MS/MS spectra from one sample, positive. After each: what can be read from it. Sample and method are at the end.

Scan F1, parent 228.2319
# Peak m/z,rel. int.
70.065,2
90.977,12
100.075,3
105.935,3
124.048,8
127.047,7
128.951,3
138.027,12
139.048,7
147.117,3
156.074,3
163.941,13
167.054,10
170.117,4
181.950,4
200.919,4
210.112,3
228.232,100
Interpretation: Tentative composition C14H30NO+. A better scan would help confirm this. RT = 23 s

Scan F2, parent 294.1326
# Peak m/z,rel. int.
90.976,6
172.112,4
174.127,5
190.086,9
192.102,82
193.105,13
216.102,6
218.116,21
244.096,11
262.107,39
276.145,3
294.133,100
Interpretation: Candidate ion formulas, none certain: C15H20NO5+, score 0.66. Under C15H20NO5+: assigned ions: 262.107 C14H16NO4+, 244.096 C14H14NO3+, 218.116 C13H16NO2+, 216.102 C13H14NO2+, 192.102 C11H14NO2+, 190.086 C11H12NO2+, 174.127 C12H16N+, 172.112 C12H14N+. Losses from the precursor: CH4O to 262.107. RT = 24 s

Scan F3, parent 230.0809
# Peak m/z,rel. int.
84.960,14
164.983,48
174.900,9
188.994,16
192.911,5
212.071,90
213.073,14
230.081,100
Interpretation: Tentative composition C13H12NO3+. A better scan would help confirm this. RT = 25 s

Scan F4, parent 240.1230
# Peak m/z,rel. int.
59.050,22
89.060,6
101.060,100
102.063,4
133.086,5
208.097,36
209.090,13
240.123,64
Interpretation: Tentative composition C12H18NO4+. RT = 25 s.
Fragment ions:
m/z 59.050 C3H7O+ (loss of C9H11NO3)
m/z 89.060 C4H9O2+ (loss of C8H9NO2)
m/z 101.060 C5H9O2+ (loss of C7H9NO2)
m/z 133.086 C6H13O3+ (loss of C6H5NO)
m/z 208.097 C11H14NO3+ (loss of CH4O)
m/z 240.123 precursor

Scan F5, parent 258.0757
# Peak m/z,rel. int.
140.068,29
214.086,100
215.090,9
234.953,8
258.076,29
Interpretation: Tentative composition C14H12NO4+. RT = 26 s.
Fragment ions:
m/z 214.086 C13H12NO2+ (loss of CO2)
m/z 258.076 precursor

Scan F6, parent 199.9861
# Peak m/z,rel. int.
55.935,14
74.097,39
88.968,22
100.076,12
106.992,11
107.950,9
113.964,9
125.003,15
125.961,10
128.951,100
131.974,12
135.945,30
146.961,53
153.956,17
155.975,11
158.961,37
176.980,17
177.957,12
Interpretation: Reads as inorganic or metal-containing ion. RT = 26 s

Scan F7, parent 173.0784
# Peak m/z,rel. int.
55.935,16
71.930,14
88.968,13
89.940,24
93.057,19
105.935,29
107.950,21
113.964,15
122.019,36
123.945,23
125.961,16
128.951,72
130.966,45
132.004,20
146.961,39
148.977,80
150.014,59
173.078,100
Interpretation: Reads as inorganic or metal-containing ion. A better scan would help confirm this. RT = 27 s

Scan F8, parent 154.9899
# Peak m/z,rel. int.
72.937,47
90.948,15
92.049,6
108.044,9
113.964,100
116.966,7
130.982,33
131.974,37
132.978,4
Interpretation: Reads as inorganic or metal-containing ion. RT = 29 s

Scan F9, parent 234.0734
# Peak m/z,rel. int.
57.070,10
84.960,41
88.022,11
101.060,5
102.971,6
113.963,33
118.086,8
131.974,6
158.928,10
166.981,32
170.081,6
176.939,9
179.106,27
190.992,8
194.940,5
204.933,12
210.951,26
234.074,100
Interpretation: Tentative composition C10H13NNaO4+. This ion alone may not settle the call. Some main peaks are unassigned, so the spectrum may be mixed. RT = 30 s

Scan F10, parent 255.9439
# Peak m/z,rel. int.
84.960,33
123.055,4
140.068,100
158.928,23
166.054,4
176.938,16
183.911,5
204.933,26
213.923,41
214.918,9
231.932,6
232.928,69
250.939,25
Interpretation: Reads as inorganic or metal-containing ion. RT = 30 s

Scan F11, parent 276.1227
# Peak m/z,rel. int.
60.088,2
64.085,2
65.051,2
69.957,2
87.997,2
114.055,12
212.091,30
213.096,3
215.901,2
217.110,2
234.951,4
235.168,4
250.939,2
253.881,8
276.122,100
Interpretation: Candidate ion formulas, none certain: C15H18NO4+, score 0.35. RT = 30 s

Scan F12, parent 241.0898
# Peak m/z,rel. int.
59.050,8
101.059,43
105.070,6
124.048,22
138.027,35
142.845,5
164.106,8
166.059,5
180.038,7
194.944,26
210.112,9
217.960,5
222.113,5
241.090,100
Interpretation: Tentative composition C11H14NO5+. The selected precursor is its M+1 isotope peak. RT = 31 s

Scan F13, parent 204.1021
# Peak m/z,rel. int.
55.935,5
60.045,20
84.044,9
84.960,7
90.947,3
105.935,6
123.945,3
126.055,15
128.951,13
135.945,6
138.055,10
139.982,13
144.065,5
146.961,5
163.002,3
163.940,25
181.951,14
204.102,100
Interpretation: Reads as inorganic or metal-containing ion. A better scan would help confirm this. RT = 31 s

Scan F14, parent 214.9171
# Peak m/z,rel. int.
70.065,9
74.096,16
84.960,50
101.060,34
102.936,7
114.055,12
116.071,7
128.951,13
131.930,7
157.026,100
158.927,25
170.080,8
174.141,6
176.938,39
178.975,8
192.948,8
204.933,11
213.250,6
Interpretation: Reads as inorganic or metal-containing ion. RT = 32 s

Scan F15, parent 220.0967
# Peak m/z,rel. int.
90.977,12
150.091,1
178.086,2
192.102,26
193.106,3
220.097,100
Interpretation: Tentative composition C12H14NO3+. RT = 32 s.
Fragment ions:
m/z 150.091 C9H12NO+ (loss of C3H2O2)
m/z 178.086 C10H12NO2+ (loss of C2H2O)
m/z 192.102 C11H14NO2+ (loss of CO)
m/z 220.097 precursor

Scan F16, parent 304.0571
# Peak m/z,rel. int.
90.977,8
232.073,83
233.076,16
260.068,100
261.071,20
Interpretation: Tentative composition C16H11NNaO4+. RT = 32 s.
Chance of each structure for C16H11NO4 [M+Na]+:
O=C(O)C(=O)N1c2ccccc2CC(=O)c2ccccc21 (in silico): 6%
O=C(O)C(=O)N1c2ccccc2C2OC2c2ccccc21 (in silico): 4%
something else: 90%
Fragment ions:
m/z 232.073 C14H11NNaO+ (loss of C2O3)
m/z 260.068 C15H11NNaO2+ (loss of CO2)

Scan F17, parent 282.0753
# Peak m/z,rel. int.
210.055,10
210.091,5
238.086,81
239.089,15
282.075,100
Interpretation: Likely formula C16H11NO4 ([M+H]+, ion C16H12NO4+). RT = 33 s.
Fragment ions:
m/z 210.055 C13H8NO2+ (loss of C3H4O2)
m/z 210.091 C14H12NO+ (loss of C2O3)
m/z 238.086 C15H12NO2+ (loss of CO2)
m/z 282.075 precursor

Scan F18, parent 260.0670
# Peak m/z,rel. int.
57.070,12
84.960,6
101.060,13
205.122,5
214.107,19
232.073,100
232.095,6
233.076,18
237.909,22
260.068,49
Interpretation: Losses from the precursor: CO to 232.073. RT = 33 s

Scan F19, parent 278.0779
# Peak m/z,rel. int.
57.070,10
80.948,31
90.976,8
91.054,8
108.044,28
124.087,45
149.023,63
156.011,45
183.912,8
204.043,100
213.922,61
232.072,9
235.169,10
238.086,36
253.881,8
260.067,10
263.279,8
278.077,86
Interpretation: Unknown. RT = 35 s

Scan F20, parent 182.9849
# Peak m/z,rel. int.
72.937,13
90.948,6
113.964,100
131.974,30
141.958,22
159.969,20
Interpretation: Reads as inorganic or metal-containing ion. RT = 35 s

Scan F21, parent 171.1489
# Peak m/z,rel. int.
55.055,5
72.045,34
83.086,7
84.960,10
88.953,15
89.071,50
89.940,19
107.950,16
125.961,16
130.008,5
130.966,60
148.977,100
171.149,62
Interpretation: Tentative composition C9H19N2O+. Some main peaks are unassigned, so the spectrum may be mixed. RT = 36 s

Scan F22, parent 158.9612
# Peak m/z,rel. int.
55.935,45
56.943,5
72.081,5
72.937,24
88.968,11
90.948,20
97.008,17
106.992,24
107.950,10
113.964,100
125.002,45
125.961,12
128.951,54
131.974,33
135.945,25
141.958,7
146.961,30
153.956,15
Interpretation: Reads as inorganic or metal-containing ion. RT = 36 s

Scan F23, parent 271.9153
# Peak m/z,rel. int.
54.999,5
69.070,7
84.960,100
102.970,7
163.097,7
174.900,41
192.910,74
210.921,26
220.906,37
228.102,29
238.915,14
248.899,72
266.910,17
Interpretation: Reads as inorganic or metal-containing ion. RT = 37 s

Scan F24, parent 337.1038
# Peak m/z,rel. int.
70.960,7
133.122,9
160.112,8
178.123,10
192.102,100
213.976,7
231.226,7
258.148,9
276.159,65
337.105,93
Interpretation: The ion is C18H18NaO5+. This ion alone may not settle the call. RT = 37 s

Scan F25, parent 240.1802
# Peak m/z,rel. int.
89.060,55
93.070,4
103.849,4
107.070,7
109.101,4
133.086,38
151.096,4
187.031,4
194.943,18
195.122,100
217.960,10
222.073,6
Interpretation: Likely formula C10H22O5 ([M+NH4]+, ion C10H26NO5+). Class: Organooxygen compounds. RT = 38 s.
Chance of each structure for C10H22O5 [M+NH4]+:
3,6,9,12-Tetraoxatetradecan-1-ol, CCOCCOCCOCCOCCO: 48%
something else: 52%
Fragment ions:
m/z 89.060 C4H9O2+ (loss of C6H17NO3)
m/z 93.070 C7H9+ (loss of C3H17NO5)
m/z 107.070 C4H11O3+ (loss of C6H15NO2)
m/z 109.101 C8H13+ (loss of C2H13NO5)
m/z 151.096 C6H15O4+ (loss of C4H11NO)
m/z 195.122 C8H19O5+ (loss of C2H7N)

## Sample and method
Sample origin: Mus musculus
Instrument: Q Exactive
Study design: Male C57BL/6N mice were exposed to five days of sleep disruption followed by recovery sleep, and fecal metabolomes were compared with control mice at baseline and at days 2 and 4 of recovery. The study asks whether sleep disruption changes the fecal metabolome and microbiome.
Material: feces
Strain: C57BL/6N
Run type: standard
Method: C18 UHPLC, Q Exactive, positive mode
Dataset: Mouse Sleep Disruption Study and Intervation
